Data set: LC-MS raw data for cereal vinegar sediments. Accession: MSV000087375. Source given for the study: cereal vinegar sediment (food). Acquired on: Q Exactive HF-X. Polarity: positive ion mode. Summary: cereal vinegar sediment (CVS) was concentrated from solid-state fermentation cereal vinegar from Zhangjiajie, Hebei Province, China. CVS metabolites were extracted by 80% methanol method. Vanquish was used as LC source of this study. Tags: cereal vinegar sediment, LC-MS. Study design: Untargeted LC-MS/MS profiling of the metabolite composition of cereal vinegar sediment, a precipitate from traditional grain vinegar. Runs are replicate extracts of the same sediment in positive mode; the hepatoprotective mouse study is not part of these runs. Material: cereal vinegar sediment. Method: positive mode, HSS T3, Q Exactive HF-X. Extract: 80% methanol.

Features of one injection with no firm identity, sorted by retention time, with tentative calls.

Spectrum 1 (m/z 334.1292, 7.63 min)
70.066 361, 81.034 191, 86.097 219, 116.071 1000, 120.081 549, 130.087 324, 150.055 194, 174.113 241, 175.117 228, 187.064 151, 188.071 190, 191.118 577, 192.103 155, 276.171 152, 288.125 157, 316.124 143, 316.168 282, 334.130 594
Likely formula C17H19NO6 ([M+H]+, ion C17H20NO6+). (p = 0.83).
Annotated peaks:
  334.130 = C17H20NO6+ (precursor)
  288.125 = C16H18NO4+ (CH2O2 lost)
  192.103 = C11H14NO2+
  188.071 = C11H10NO2+
  187.064 = C11H9NO2+•
  150.055 = C8H8NO2+
  130.087 = C6H12NO2+
  120.081 = C8H10N+
  116.071 = C5H10NO2+
  86.097 = C5H12N+
  81.034 = C5H5O+
  70.066 = C4H8N+

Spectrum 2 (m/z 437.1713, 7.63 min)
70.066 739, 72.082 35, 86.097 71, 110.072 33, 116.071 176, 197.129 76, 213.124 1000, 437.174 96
By mass alone: 116.071 C5H10NO2+, 86.097 C5H12N+, 70.066 C4H8N+. Commonly read as 70.066 (proline immonium), though other structures fit. Tentative formulas, best first: C24H25N2O6+ (94% of fragment height).

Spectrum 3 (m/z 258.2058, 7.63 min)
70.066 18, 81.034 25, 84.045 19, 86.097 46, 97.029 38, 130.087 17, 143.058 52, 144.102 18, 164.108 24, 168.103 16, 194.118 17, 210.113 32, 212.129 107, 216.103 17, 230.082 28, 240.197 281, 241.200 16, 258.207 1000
Best ion formula, uncertain: C14H28NO3+. (p = 0.78).
Annotated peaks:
  258.207 = C14H28NO3+ (precursor)
  240.197 = C14H26NO2+ (H2O lost)
  144.102 = C7H14NO2+
  130.087 = C6H12NO2+
  97.029 = C5H5O2+
  86.097 = C5H12N+
  84.045 = C4H6NO+
  81.034 = C5H5O+
  70.066 = C4H8N+

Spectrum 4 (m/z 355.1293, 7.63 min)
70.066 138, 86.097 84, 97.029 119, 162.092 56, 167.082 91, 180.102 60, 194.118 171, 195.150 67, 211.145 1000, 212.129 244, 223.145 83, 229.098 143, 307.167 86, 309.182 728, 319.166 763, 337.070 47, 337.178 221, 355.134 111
By mass alone: 167.082 C8H11N2O2+, 97.029 C5H5O2+, 86.097 C5H12N+, 70.066 C4H8N+.

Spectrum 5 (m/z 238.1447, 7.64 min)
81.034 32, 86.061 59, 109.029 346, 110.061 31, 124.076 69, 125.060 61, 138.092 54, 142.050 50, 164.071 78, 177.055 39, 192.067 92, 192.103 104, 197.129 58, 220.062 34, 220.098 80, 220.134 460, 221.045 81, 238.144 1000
Best ion formula, uncertain: C13H20NO3+. (p = 0.51).
Annotated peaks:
  238.144 = C13H20NO3+ (precursor)
  220.134 = C13H18NO2+ (H2O lost)
  192.103 = C11H14NO2+ (C2H6O lost)
  164.071 = C9H10NO2+ (C4H10O lost)
  142.050 = C6H8NO3+ (C7H12 lost)
  138.092 = C8H12NO+
  125.060 = C7H9O2+
  124.076 = C7H10NO+
  110.061 = C6H8NO+
  109.029 = C6H5O2+
  86.061 = C4H8NO+
  81.034 = C5H5O+

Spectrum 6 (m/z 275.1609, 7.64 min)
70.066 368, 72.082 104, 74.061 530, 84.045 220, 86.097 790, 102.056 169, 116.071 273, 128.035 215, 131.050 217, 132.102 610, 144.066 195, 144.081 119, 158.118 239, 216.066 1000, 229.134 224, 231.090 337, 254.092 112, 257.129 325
Likely formula C12H22N2O5 ([M+H]+, ion C12H23N2O5+). (p = 0.98).
Annotated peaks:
  158.118 = C8H16NO2+
  144.081 = C10H10N+
  144.066 = C6H10NO3+
  132.102 = C6H14NO2+
  131.050 = C9H7O+
  128.035 = C5H6NO3+
  116.071 = C5H10NO2+
  102.056 = C4H8NO2+
  86.097 = C5H12N+
  84.045 = C4H6NO+
  74.061 = C3H8NO+
  72.082 = C4H10N+
  70.066 = C4H8N+

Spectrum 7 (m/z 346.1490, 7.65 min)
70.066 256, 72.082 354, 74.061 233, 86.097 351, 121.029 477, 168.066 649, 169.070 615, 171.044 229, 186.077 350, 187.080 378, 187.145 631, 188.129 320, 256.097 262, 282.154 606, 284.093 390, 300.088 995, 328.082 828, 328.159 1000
By mass alone: 168.066 C8H10NO3+, 86.097 C5H12N+, 74.061 C3H8NO+, 72.082 C4H10N+, 70.066 C4H8N+. Commonly read as 86.097 (leucine or isoleucine immonium), 70.066 (proline immonium), though other structures fit.

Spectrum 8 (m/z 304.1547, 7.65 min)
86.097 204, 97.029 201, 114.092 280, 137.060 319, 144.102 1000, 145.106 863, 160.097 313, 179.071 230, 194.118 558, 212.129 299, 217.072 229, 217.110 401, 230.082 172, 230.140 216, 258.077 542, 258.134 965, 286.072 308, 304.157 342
By mass alone: 160.097 C7H14NO3+, 144.102 C7H14NO2+, 114.092 C6H12NO+, 97.029 C5H5O2+, 86.097 C5H12N+. Commonly read as 86.097 (leucine or isoleucine immonium), though other structures fit.

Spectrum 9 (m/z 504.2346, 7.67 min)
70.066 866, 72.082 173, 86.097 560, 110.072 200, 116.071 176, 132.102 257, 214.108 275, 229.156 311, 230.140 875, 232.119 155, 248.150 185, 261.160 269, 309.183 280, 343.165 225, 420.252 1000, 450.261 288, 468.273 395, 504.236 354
Best ion formula, uncertain: C25H34N3O8+. Another ion of the same compound would help confirm this. (p = 0.66).
Annotated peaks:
  504.236 = C25H34N3O8+ (precursor)
  420.252 = C22H34N3O5+ (C3O3 lost)
  343.165 = C16H25NO7+•
  309.183 = C16H25N2O4+
  248.150 = C11H22NO5+
  232.119 = C10H18NO5+
  230.140 = C11H20NO4+
  229.156 = C11H21N2O3+
  214.108 = C10H16NO4+
  132.102 = C6H14NO2+
  116.071 = C5H10NO2+
  110.072 = C5H8N3+
  86.097 = C5H12N+
  72.082 = C4H10N+
  70.066 = C4H8N+

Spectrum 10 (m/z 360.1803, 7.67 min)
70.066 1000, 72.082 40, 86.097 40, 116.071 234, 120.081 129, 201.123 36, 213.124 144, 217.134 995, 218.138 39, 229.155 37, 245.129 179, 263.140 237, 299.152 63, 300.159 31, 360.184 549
Best ion formula, uncertain: C20H26NO5+. This spectrum alone may not be enough to confirm it.

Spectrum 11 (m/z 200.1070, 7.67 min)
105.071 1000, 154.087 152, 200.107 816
Best ion formula, uncertain: C13H14NO+. (p = 0.70).
Annotated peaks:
  200.107 = C13H14NO+ (precursor)
  105.071 = C8H9+ (C5H5NO lost)

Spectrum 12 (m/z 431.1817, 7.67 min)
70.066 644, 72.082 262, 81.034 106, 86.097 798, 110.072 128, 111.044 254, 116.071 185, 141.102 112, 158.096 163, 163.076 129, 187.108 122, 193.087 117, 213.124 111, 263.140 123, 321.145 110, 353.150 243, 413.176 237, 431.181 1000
By mass alone: 116.071 C5H10NO2+, 111.044 C6H7O2+, 86.097 C5H12N+, 81.034 C5H5O+, 72.082 C4H10N+, 70.066 C4H8N+. Commonly read as 86.097 (leucine or isoleucine immonium), 70.066 (proline immonium), though other structures fit. Tentative formulas, best first: C22H27N2O7+ (82% of fragment height).

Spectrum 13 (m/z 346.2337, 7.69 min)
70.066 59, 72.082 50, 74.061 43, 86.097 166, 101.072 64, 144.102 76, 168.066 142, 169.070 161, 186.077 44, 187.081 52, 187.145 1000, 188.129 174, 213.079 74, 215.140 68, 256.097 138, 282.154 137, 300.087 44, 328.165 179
Best ion formula, uncertain: C16H32N3O5+. (p = 0.57).
Annotated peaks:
  215.140 = C10H19N2O3+
  188.129 = C9H18NO3+
  187.145 = C9H19N2O2+
  186.077 = C8H12NO4+
  168.066 = C8H10NO3+
  144.102 = C7H14NO2+
  101.072 = C4H9N2O+
  86.097 = C5H12N+
  74.061 = C3H8NO+
  72.082 = C4H10N+
  70.066 = C4H8N+
Chance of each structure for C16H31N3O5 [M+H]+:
  0.13 Thr-Ile-Leu, CCC(C)C(NC(=O)C(N)C(C)O)C(=O)NC(CC(C)C)C(=O)O
  0.11 Thr-Ile-Ile, CCC(C)C(NC(=O)C(NC(=O)C(N)C(C)O)C(C)CC)C(=O)O
  0.09 Thr-Leu-Ile, CCC(C)C(NC(=O)C(CC(C)C)NC(=O)C(N)C(C)O)C(=O)O
  0.06 Thr-Leu-Leu, CC(C)CC(NC(=O)C(CC(C)C)NC(=O)C(N)C(C)O)C(=O)O
  0.61 something else

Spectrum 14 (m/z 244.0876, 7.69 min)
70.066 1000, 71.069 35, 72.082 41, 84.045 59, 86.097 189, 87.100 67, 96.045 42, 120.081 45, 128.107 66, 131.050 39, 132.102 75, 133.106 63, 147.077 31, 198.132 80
By mass alone: 86.097 C5H12N+. Commonly read as 86.097 (leucine or isoleucine immonium), though other structures fit.

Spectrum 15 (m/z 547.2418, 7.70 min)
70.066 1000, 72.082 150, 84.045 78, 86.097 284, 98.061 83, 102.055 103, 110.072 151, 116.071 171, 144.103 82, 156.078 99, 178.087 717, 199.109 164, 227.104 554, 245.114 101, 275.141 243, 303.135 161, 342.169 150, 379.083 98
By mass alone: 156.078 C6H10N3O2+, 144.103 C7H14NO2+, 116.071 C5H10NO2+, 110.072 C5H8N3+, 102.055 C4H8NO2+, 98.061 C5H8NO+, 86.097 C5H12N+, 84.045 C4H6NO+, 72.082 C4H10N+, 70.066 C4H8N+. Commonly read as 110.072 (histidine immonium), 86.097 (leucine or isoleucine immonium), 70.066 (proline immonium), though other structures fit.

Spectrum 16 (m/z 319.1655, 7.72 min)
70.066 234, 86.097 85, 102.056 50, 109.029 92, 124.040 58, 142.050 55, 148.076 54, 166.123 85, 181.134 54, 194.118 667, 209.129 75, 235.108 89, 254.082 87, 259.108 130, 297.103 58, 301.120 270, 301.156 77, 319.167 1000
Likely formula C17H22N2O4 ([M+H]+, ion C17H23N2O4+). This scan alone may not settle the call. (p = 0.72).
Annotated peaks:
  319.167 = C17H23N2O4+ (precursor)
  301.156 = C17H21N2O3+ (H2O lost)
  259.108 = C14H15N2O3+ (C3H8O lost)
  235.108 = C12H15N2O3+ (C5H8O lost)
  209.129 = C11H17N2O2+
  194.118 = C11H16NO2+
  181.134 = C10H17N2O+
  166.123 = C10H16NO+
  148.076 = C9H10NO+
  142.050 = C6H8NO3+
  124.040 = C6H6NO2+
  109.029 = C6H5O2+
  102.056 = C4H8NO2+
  86.097 = C5H12N+
  70.066 = C4H8N+

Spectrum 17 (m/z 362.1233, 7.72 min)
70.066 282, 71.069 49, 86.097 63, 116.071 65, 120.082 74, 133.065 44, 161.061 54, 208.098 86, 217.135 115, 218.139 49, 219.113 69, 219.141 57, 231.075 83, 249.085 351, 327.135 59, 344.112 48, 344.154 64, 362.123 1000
Best ion formula, uncertain: C18H20NO7+. (p = 0.56).
Annotated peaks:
  362.123 = C18H20NO7+ (precursor)
  231.075 = C9H13NO6+•
  208.098 = C11H14NO3+
  161.061 = C10H9O2+
  133.065 = C9H9O+
  120.082 = C8H10N+
  116.071 = C5H10NO2+
  86.097 = C5H12N+
  70.066 = C4H8N+

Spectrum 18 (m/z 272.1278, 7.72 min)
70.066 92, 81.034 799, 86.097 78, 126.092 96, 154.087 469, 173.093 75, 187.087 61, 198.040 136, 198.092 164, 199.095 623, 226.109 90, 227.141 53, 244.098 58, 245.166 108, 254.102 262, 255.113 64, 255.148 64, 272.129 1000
By mass alone: 154.087 C8H12NO2+, 126.092 C7H12NO+, 86.097 C5H12N+, 81.034 C5H5O+, 70.066 C4H8N+.

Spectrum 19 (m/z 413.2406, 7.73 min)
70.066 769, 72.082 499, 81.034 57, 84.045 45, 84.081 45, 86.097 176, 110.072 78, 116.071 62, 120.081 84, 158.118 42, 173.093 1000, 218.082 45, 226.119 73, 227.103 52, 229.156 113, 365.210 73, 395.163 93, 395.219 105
By mass alone: 173.093 C7H13N2O3+, 120.081 C8H10N+, 116.071 C5H10NO2+, 110.072 C5H8N3+, 86.097 C5H12N+, 81.034 C5H5O+, 72.082 C4H10N+, 70.066 C4H8N+. Commonly read as 86.097 (leucine or isoleucine immonium), 70.066 (proline immonium), though other structures fit.

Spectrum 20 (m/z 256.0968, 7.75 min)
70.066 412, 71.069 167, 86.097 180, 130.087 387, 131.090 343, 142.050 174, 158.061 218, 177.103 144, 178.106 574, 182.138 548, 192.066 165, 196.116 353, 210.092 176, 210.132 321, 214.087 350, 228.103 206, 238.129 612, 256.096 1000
Mass differences fit CO to 228.103, C2H2O to 214.087, CH2O2 to 210.092. By mass alone: 130.087 C6H12NO2+, 86.097 C5H12N+, 70.066 C4H8N+. Commonly read as 86.097 (leucine or isoleucine immonium), 70.066 (proline immonium), though other structures fit.

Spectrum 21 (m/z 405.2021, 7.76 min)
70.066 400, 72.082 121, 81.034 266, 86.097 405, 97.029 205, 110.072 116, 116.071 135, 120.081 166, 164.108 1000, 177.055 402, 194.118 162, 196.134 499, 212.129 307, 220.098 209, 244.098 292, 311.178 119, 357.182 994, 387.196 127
Likely formula C21H28N2O6 ([M+H]+, ion C21H29N2O6+). (p = 0.80).
Annotated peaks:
  357.182 = C20H25N2O4+ (CH4O2 lost)
  311.178 = C19H23N2O2+ (C2H6O4 lost)
  244.098 = C14H14NO3+
  220.098 = C12H14NO3+
  212.129 = C11H18NO3+
  196.134 = C11H18NO2+
  194.118 = C11H16NO2+
  177.055 = C10H9O3+
  164.108 = C10H14NO+
  120.081 = C8H10N+
  116.071 = C5H10NO2+
  97.029 = C5H5O2+
  86.097 = C5H12N+
  81.034 = C5H5O+
  72.082 = C4H10N+
  70.066 = C4H8N+

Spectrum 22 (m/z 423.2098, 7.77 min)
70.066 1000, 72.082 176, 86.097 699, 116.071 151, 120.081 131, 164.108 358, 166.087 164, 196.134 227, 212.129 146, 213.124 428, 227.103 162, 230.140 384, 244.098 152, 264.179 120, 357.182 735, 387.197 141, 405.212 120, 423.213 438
By mass alone: 164.108 C10H14NO+, 120.081 C8H10N+, 116.071 C5H10NO2+, 86.097 C5H12N+, 72.082 C4H10N+, 70.066 C4H8N+. Commonly read as 86.097 (leucine or isoleucine immonium), 70.066 (proline immonium), though other structures fit.

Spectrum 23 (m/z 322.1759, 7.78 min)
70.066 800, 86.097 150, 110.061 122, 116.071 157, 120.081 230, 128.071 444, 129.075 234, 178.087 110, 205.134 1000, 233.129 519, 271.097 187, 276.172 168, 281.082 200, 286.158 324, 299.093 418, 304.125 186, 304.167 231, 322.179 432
Likely formula C16H23N3O4 ([M+H]+, ion C16H24N3O4+). (p = 0.89).
Annotated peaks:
  322.179 = C16H24N3O4+ (precursor)
  304.167 = C16H22N3O3+ (H2O lost)
  276.172 = C15H22N3O2+ (CH2O2 lost)
  233.129 = C13H17N2O2+ (C3H7NO2 lost)
  205.134 = C12H17N2O+
  178.087 = C10H12NO2+
  128.071 = C6H10NO2+
  120.081 = C8H10N+
  116.071 = C5H10NO2+
  110.061 = C6H8NO+
  86.097 = C5H12N+
  70.066 = C4H8N+

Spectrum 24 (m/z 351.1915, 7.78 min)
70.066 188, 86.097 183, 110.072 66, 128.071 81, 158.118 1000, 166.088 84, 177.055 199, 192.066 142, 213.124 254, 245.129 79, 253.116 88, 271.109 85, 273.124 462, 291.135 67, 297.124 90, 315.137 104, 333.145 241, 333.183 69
Likely formula C18H26N2O5 ([M+H]+, ion C18H27N2O5+). (p = 0.82).
Annotated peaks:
  333.183 = C18H25N2O4+ (H2O lost)
  291.135 = C15H19N2O4+ (C3H8O lost)
  273.124 = C15H17N2O3+ (C3H10O2 lost)
  271.109 = C15H15N2O3+ (C3H12O2 lost)
  245.129 = C14H17N2O2+
  213.124 = C10H17N2O3+
  192.066 = C10H10NO3+
  177.055 = C10H9O3+
  166.088 = C9H12NO2+
  158.118 = C8H16NO2+
  128.071 = C6H10NO2+
  86.097 = C5H12N+
  70.066 = C4H8N+

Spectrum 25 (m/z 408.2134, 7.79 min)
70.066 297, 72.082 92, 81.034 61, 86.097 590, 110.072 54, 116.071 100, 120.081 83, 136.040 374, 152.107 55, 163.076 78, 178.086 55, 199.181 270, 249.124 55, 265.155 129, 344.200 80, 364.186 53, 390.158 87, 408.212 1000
Likely formula C20H29N3O6 ([M+H]+, ion C20H30N3O6+). (p = 0.80).
Annotated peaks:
  408.212 = C20H30N3O6+ (precursor)
  249.124 = C13H17N2O3+
  199.181 = C11H23N2O+
  178.086 = C10H12NO2+
  163.076 = C10H11O2+
  152.107 = C9H14NO+
  136.040 = C7H6NO2+
  120.081 = C8H10N+
  116.071 = C5H10NO2+
  110.072 = C5H8N3+
  86.097 = C5H12N+
  81.034 = C5H5O+
  72.082 = C4H10N+
  70.066 = C4H8N+
